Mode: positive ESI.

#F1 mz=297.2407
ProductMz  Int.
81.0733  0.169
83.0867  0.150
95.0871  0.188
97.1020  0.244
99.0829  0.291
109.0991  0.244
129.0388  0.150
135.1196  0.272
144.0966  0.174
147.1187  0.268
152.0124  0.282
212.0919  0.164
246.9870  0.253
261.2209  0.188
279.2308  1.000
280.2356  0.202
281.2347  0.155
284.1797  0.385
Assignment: Neutral losses: H2O to 279.2308, 2 H2O to 261.2209. Composition C18H33O3+; not identified further. Some main peaks are unassigned, so the spectrum may be mixed. tR 486 s.

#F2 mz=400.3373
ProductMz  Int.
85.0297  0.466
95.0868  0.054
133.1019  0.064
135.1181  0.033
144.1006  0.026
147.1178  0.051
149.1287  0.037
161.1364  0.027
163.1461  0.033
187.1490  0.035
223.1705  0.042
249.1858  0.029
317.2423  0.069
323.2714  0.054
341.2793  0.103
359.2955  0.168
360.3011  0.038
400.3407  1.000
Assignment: Composition C23H46NO4+; not identified further. This scan alone may not settle the call. tR 481 s.

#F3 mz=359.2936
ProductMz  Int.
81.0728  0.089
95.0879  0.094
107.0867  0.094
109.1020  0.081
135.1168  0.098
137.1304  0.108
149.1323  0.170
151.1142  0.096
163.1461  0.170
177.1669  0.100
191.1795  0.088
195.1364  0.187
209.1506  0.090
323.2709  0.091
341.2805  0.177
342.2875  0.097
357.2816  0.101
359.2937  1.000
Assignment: Neutral losses: 2 H2O to 323.2709. Composition C24H39O2+; not identified further. This scan alone may not settle the call. tR 481 s.

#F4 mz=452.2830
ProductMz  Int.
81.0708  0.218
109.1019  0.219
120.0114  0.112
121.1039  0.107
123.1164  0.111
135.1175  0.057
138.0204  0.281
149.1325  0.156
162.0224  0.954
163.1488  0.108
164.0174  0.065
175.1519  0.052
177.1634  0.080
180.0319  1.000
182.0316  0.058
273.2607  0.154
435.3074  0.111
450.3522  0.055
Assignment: Tentatively CC(=O)NC(CS(=O)CC=C(C)CCC=C(C)CCC=C(C)CCC=C(C)C)C(=O)O (C25H41NO4S, [M+H]+). Confidence 0.52. tR 483 s.
Ranked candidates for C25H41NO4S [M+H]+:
  0.52 CC(=O)NC(CS(=O)CC=C(C)CCC=C(C)CCC=C(C)CCC=C(C)C)C(=O)O
  0.48 other

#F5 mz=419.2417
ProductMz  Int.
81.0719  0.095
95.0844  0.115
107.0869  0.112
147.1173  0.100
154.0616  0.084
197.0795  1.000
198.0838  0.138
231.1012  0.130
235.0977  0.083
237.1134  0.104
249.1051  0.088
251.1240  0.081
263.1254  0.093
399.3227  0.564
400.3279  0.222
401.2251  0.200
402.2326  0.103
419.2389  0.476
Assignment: Best ion formula, uncertain: C24H35O6+. This scan alone may not settle the call. tR 479 s.

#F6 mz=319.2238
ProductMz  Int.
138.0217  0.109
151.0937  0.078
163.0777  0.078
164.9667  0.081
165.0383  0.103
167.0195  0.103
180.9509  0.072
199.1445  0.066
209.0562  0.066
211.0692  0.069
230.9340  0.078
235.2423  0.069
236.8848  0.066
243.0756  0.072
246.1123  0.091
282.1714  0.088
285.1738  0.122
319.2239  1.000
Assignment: Best ion formula, uncertain: C20H31O3+. This scan alone may not settle the call. tR 488 s.

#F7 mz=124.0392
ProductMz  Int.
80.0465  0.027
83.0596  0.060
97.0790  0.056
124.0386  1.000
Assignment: Best ion formula, uncertain: C6H6NO2+. tR 485 s.

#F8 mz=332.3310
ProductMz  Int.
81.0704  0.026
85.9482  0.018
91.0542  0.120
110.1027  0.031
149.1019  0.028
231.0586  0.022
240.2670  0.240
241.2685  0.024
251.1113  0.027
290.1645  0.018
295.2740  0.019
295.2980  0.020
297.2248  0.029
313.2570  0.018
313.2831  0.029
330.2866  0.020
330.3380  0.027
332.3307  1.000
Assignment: [M]+ of C23H42N; a weak lead is Benzyl-dimethyl-tetradecylammonium, CCCCCCCCCCCCCC[N+](C)(C)Cc1ccccc1 or something close to it. Confidence 0.61. tR 490 s.
Ranked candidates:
  0.61 Benzyl-dimethyl-tetradecylammonium, CCCCCCCCCCCCCC[N+](C)(C)Cc1ccccc1 as [M]+
  0.05 Piptamine(antibiotic), CCCCCCCCCCCCCCCN(C)Cc1ccccc1 as [M+H]+
  0.04 N-benzylhexadecan-1-amine, CCCCCCCCCCCCCCCCNCc1ccccc1 as [M+H]+
  0.30 other

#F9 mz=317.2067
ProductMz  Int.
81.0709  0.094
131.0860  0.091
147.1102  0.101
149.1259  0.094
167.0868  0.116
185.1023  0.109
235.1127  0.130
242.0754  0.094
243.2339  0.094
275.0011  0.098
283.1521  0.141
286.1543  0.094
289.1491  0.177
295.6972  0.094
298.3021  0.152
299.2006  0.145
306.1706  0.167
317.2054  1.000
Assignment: Composition C18H30NaO3+; not identified further. Another ion of the same compound would help confirm this. tR 471 s.

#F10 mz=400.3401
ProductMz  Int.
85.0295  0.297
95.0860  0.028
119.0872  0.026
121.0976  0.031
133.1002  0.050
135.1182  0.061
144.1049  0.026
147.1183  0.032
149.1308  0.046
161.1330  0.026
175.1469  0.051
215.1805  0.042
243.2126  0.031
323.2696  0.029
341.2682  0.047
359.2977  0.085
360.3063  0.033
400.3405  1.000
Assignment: Neutral losses: C3H9N to 341.2682. Composition C23H46NO4+; not identified further. This scan alone may not settle the call. tR 479 s.

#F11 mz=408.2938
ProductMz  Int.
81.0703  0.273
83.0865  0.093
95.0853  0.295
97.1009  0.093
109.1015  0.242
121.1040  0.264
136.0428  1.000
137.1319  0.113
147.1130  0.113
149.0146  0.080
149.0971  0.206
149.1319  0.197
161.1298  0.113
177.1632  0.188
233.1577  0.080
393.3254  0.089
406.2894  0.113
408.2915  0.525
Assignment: Likely formula C24H41NO2S ([M+H]+, ion C24H42NO2S+). This scan alone may not settle the call. Confidence 0.83. tR 487 s.
Ranked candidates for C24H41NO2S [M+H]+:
  0.30 COC(=O)C(N)CSCC=C(C)CCC=C(C)CCC=C(C)CCC=C(C)C
  0.03 COC(=O)C(CS)NCC=C(C)CCC=C(C)CCC=C(C)CCC=C(C)C
  0.03 COC(=O)C(N)CSC(C=C(C)CCC=C(C)C)CC=C(C)CCC=C(C)C
  0.64 other

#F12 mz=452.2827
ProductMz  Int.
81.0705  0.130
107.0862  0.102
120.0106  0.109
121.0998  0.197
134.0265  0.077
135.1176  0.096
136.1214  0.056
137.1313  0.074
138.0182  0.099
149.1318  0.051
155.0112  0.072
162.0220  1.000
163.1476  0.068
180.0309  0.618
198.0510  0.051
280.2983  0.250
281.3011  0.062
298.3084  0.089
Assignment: Tentatively CC(=O)NC(CS(=O)CC=C(C)CCC=C(C)CCC=C(C)CCC=C(C)C)C(=O)O (C25H41NO4S, [M+H]+). Confidence 0.51. tR 486 s.
Ranked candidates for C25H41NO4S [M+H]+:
  0.51 CC(=O)NC(CS(=O)CC=C(C)CCC=C(C)CCC=C(C)CCC=C(C)C)C(=O)O
  0.49 other

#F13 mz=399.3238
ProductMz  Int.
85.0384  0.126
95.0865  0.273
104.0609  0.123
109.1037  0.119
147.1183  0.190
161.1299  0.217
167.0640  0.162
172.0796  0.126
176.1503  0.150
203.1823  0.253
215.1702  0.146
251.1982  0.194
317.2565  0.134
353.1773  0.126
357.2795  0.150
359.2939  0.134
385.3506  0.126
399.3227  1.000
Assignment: Composition C27H43O2+; not identified further. tR 490 s.

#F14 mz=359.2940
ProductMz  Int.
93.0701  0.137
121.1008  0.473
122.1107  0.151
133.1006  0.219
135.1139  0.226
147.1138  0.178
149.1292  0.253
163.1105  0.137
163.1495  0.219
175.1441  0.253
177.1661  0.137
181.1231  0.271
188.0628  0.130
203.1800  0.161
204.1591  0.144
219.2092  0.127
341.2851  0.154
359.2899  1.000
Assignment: Neutral losses: H2O to 341.2851. Low-mass fragments fit 133.1006 C10H13+, 121.1008 C9H13+, 93.0701 C7H9+. tR 484 s.

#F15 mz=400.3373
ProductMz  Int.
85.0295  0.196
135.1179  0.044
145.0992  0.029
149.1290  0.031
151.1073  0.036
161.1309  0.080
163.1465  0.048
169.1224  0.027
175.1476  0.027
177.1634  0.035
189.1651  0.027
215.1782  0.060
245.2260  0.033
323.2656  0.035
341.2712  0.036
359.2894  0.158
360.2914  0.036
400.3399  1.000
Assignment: Composition C23H46NO4+; not identified further. This scan alone may not settle the call. tR 480 s.

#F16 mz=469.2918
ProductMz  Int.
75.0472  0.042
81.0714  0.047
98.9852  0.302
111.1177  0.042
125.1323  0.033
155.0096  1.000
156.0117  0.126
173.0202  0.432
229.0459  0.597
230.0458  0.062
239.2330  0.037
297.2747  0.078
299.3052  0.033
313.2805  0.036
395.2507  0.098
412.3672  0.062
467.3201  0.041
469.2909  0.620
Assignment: Tentatively the lipid LPG O-16:1 (C22H45O8P, [M+H]+). This scan alone may not settle the call. Confidence 0.60. tR 482 s.

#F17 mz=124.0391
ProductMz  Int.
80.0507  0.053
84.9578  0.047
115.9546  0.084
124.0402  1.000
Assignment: Neutral losses: CO2 to 80.0507. Composition C6H6NO2+; not identified further. This scan alone may not settle the call. tR 487 s.

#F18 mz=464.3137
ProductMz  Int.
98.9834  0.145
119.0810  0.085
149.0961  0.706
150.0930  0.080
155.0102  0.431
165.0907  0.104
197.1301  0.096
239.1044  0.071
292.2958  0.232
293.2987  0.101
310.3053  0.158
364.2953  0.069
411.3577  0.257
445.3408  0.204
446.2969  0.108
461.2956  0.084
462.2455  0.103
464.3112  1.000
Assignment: Best ion formula, uncertain: C30H42NO3+. tR 485 s.

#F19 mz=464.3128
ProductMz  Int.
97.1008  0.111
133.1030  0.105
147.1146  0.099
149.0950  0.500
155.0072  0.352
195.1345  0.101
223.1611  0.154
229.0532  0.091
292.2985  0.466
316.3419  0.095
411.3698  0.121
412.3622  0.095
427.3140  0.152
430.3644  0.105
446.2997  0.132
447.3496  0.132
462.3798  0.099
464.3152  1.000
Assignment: Best ion formula, uncertain: C23H47NO6P+. This scan alone may not settle the call. tR 486 s.

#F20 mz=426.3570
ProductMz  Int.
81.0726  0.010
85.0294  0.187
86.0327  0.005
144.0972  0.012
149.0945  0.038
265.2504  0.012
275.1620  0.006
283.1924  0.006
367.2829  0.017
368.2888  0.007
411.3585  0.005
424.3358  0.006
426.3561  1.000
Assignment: Composition C25H48NO4+; not identified further. This scan alone may not settle the call. tR 489 s.

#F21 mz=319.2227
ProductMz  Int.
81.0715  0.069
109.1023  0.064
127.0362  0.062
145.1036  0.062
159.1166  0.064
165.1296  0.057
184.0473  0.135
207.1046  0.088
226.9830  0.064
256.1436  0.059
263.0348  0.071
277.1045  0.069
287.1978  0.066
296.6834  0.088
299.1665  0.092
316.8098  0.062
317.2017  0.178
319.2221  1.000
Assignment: Neutral losses: CH4O to 287.1978. Composition C18H32NaO3+; not identified further. Another ion of the same compound would help confirm this. tR 486 s.

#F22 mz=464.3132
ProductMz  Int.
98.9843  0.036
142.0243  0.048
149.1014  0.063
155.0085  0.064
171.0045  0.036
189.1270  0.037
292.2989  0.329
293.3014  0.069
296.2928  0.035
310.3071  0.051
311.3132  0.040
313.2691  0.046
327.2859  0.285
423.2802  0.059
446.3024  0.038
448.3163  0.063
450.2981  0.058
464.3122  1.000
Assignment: Neutral losses: H2O to 446.3024. Tentatively the lipid LPE O-18:2 (C23H46NO6P, [M+H]+). Confidence 0.52. tR 471 s.

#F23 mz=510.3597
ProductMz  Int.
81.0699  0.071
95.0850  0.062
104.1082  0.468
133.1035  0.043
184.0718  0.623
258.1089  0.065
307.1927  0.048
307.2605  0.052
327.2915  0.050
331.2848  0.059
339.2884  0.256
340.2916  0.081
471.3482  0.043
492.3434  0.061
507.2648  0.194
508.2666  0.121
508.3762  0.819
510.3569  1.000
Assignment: Low-mass fragments fit 95.0850 C7H11+, 81.0699 C6H9+. tR 474 s.

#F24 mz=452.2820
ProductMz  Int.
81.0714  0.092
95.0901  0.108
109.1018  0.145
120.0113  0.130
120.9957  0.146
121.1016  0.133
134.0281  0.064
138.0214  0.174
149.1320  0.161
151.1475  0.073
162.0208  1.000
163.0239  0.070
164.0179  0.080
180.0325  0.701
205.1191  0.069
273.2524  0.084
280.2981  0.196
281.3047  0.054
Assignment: Tentatively CC(=O)NC(CS(=O)CC=C(C)CCC=C(C)CCC=C(C)CCC=C(C)C)C(=O)O (C25H41NO4S, [M+H]+). Confidence 0.52. tR 484 s.
Ranked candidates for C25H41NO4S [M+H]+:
  0.52 CC(=O)NC(CS(=O)CC=C(C)CCC=C(C)CCC=C(C)CCC=C(C)C)C(=O)O
  0.48 other

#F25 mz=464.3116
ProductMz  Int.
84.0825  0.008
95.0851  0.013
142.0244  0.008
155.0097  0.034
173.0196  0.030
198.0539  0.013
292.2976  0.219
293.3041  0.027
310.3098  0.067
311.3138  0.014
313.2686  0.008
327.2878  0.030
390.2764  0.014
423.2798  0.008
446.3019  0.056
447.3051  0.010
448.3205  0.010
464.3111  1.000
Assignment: Neutral losses: H2O to 446.3019. Tentatively the lipid LPE O-18:2 (C23H46NO6P, [M+H]+). Confidence 0.56. tR 472 s.

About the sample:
Species: Mus musculus
Mass spectrometer: maXis
Preparation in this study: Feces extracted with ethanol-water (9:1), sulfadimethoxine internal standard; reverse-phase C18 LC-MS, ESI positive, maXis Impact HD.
Sample: antibiotics: none; genotype: Iga knockout; method: reverse phase C18, ESI positive, maXis Impact HD; strain: FVB; health: FVB, NASH driven HCC, no IgA; material: feces; extract: ethanol-water (9:1); time: 5 months; treatment: high-fat diet
Study: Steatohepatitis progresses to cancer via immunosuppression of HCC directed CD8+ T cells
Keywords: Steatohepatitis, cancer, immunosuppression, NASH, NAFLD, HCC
